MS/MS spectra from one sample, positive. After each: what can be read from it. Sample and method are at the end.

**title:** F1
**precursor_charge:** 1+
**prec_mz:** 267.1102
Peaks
75.045 = 3 C3H7O2+, 90.977 = 2, 96.045 = 5 C5H6NO+, 97.065 = 3 C6H9O+,
109.053 = 3 C6H7NO+•, 115.076 = 2 C6H11O2+, 130.062 = 2, 142.122 = 10,
144.080 = 4 C8H11NNa+, 152.071 = 3 C8H10NO2+, 165.091 = 2 C10H13O2+, 166.123 = 2,
195.101 = 5 C12H14NNa+•, 267.110 = 100 C14H16N2NaO2+ precursor
//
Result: Best ion formula, uncertain: C14H16N2NaO2+. A better scan would help confirm this. Estimated probability 0.70. Retention time: 3.8 min.

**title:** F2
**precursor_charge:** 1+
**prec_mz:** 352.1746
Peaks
87.045 = 100 C4H7O2+, 91.055 = 11 C7H7+, 130.086 = 5 C6H12NO2+, 163.075 = 58 C10H11O2+,
216.123 = 27 C10H18NO4+, 291.251 = 4, 292.154 = 13 C16H22NO4+ loss of C2H4O2, 352.173 = 27 C18H26NO6+ precursor
//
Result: Likely formula C18H25NO6 ([M+H]+, ion C18H26NO6+). Estimated probability 0.76. Retention time: 3.8 min.
Possible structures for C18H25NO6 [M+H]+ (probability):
- CC(=O)OCCN(CCOC(C)=O)CCOC(=O)Cc1ccccc1 (in silico) (0.21)
- other (0.79)

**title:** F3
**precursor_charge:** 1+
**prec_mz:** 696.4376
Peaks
87.044 = 17 C4H7O2+, 89.060 = 100 C4H9O2+ from *CCOCCO, 131.070 = 6 C6H11O3+, 133.086 = 62 C6H13O3+ from *CCOCCOCCO,
177.112 = 19 C8H17O4+ from *CCOCCOCCOCCO
//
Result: Likely HO-PEG15-OH, OCCOCCOCCOCCOCCOCCOCCOCCOCCOCCOCCOCCOCCOCCOCCO (C30H62O16, [M+NH4]+). Estimated probability 0.89. Retention time: 3.8 min.
Possible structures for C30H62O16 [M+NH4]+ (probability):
- HO-PEG15-OH, OCCOCCOCCOCCOCCOCCOCCOCCOCCOCCOCCOCCOCCOCCOCCO (0.89)
- other (0.11)

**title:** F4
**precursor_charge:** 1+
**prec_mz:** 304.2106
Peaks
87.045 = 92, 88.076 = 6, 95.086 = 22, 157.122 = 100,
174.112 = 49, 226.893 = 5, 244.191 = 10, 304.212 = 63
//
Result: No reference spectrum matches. Formula: undetermined. Fragments with one fitting formula: 95.086 C7H11+, 88.076 C4H10NO+, 87.045 C4H7O2+. Retention time: 3.9 min.

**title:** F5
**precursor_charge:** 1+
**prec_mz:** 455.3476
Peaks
161.096 = 17 C11H13O+, 175.112 = 11 C12H15O+, 189.127 = 6 C13H17O+, 350.269 = 100 C21H36NO3+ from *Cc1cc(CCCCCCCCC)cc(CN(CCO)CCO)c1O
//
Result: Likely 2,6-bis[[bis(2-hydroxyethyl)amino]methyl]-4-nonylphenol, CCCCCCCCCc1cc(CN(CCO)CCO)c(O)c(CN(CCO)CCO)c1 (C25H46N2O5, [M+H]+). Estimated probability 0.80. Retention time: 3.9 min.
Possible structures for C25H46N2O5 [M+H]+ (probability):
- 2,6-bis[[bis(2-hydroxyethyl)amino]methyl]-4-nonylphenol, CCCCCCCCCc1cc(CN(CCO)CCO)c(O)c(CN(CCO)CCO)c1 (0.80)
- other (0.20)

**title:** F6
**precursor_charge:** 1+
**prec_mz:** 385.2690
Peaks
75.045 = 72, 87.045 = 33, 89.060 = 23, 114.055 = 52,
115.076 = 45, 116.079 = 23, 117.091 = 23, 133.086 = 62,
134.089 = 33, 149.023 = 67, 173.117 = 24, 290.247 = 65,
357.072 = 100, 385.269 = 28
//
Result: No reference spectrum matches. Formula: undetermined. Fragments with one fitting formula: 117.091 C6H13O2+, 115.076 C6H11O2+, 114.055 C5H8NO2+, 89.060 C4H9O2+, 87.045 C4H7O2+, 75.045 C3H7O2+. Often a marker: 89.060 (polyethylene glycol unit); isomers are possible. Retention time: 4.0 min.

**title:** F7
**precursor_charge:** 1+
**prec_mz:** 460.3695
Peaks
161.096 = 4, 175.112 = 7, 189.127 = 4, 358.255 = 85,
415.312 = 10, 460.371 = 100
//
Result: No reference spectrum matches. Ranked ion formulas (unconfirmed): C31H46N3+ (67% of fragment height). Neutral losses: C2H7N to 415.312. Retention time: 4.1 min.

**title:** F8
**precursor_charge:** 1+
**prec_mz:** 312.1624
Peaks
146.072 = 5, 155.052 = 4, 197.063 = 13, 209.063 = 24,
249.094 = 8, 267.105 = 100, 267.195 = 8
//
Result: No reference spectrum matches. Ranked ion formulas (unconfirmed): C16H26NO3S+ (81% of fragment height). Top candidate: [M+H]+ of C16H25NO3S. If C16H26NO3S+: main product ions: 267.105 C14H19O3S+, 249.094 C14H17O2S+, 209.063 C11H13O2S+, 197.063 C10H13O2S+, 155.052 C8H11OS+. Neutral losses: C2H7N to 267.105. Retention time: 4.2 min.

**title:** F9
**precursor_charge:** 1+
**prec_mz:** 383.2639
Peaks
75.045 = 64 C3H7O2+, 87.045 = 100 C4H7O2+, 88.048 = 21, 99.081 = 23 C6H11O+,
113.060 = 20 C6H9O2+, 115.076 = 48 C6H11O2+, 117.091 = 30 C6H13O2+, 133.086 = 86 C6H13O3+,
155.070 = 25 C8H11O3+, 156.073 = 24, 173.117 = 41 C9H17O3+, 191.128 = 27 C9H19O4+,
217.107 = 31, 218.110 = 50
//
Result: Likely formula C18H38O8 ([M+H]+, ion C18H39O8+). Likely class: Organooxygen compounds. Estimated probability 0.86. Retention time: 4.2 min.

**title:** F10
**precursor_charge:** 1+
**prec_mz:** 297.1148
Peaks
119.049 = 6 C8H7O+, 129.070 = 13 C10H9+, 141.070 = 7 C11H9+, 169.101 = 30 C13H13+,
171.080 = 8 C12H11O+, 187.112 = 9 C13H15O+, 197.096 = 8 C14H13O+, 215.107 = 20 C14H15O2+ loss of CH6O2S,
233.117 = 100 C14H17O3+ loss of CH4OS, 261.148 = 4, 279.105 = 6 C15H19O3S+ loss of H2O
//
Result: Likely formula C15H20O4S ([M+H]+, ion C15H21O4S+). A better scan would help confirm this. Estimated probability 0.83. Retention time: 4.3 min.

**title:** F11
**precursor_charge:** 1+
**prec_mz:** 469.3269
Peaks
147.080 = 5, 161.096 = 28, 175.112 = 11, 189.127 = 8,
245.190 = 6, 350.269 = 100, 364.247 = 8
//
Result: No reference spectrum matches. Ranked ion formulas (unconfirmed): C25H45N2O6+ (93% of fragment height). If C25H45N2O6+: fragment formulas: 350.269 C21H36NO3+, 245.190 C17H25O+, 189.127 C13H17O+, 175.112 C12H15O+, 161.096 C11H13O+, 147.080 C10H11O+. Retention time: 4.3 min.

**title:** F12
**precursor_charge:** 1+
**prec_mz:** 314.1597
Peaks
89.061 = 6 C4H9O2+, 91.055 = 5 C7H7+, 121.065 = 5 C8H9O+, 137.046 = 10,
144.081 = 5 C10H10N+, 149.023 = 23 C8H5O3+, 163.039 = 100 C9H7O3+, 165.000 = 5,
194.053 = 5, 235.872 = 6, 237.077 = 7 C12H13O5+ loss of C3H11NO, 252.096 = 6,
263.866 = 5, 272.982 = 24
//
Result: Best ion formula, uncertain: C15H24NO6+. Estimated probability 0.88. Retention time: 4.3 min.

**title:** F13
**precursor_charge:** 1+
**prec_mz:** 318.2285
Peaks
87.045 = 100 C4H7O2+, 88.076 = 7 C4H10NO+, 109.102 = 23 C8H13+, 171.138 = 98 C10H19O2+,
174.112 = 56 C8H16NO3+, 223.133 = 9 C13H19O3+ loss of C3H13NO2, 258.206 = 11 C14H28NO3+ loss of C2H4O2, 265.144 = 6,
276.170 = 6, 318.227 = 68 C16H32NO5+ precursor
//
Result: Best ion formula, uncertain: C16H32NO5+. Estimated probability 0.57. Retention time: 4.4 min.

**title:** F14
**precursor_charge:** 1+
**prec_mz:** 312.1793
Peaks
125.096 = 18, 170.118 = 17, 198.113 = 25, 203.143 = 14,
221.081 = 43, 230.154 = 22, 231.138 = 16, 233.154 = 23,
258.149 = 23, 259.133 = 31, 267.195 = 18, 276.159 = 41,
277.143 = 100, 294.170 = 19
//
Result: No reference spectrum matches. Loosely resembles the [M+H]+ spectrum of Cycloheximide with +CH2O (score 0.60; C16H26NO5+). Formula: undetermined. Neutral losses: H2O to 294.170, H2O + NH3 to 277.143, 2 H2O to 276.159, 3 H2O to 258.149. Fragments with one fitting formula: 125.096 C8H13O+. Retention time: 4.4 min.

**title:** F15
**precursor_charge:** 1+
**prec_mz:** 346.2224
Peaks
87.045 = 100 C4H7O2+, 95.086 = 21 C7H11+, 98.984 = 7, 130.086 = 4 C6H12NO2+,
157.122 = 87 C9H17O2+, 216.123 = 28 C10H18NO4+, 286.201 = 13 C15H28NO4+ loss of C2H4O2, 346.222 = 46 C17H32NO6+ precursor
//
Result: Likely formula C17H31NO6 ([M+H]+, ion C17H32NO6+). Estimated probability 0.75. Retention time: 4.5 min.

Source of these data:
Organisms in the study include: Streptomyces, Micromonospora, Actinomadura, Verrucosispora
MS platform: Q Exactive
Study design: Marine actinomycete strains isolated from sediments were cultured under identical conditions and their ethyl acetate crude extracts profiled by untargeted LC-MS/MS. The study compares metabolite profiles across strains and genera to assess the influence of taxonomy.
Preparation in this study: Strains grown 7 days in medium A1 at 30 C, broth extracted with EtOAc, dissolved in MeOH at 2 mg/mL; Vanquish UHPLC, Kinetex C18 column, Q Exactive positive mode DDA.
Extract: ethyl acetate
Method: Q Exactive, C18, positive mode
Time: 7 days
Strain: PTE-011
Material: bacterial culture crude extract
Medium: medium A1
Data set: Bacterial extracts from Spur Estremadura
Tags: Spur Estremadura, Bacteria, Marine bacteria
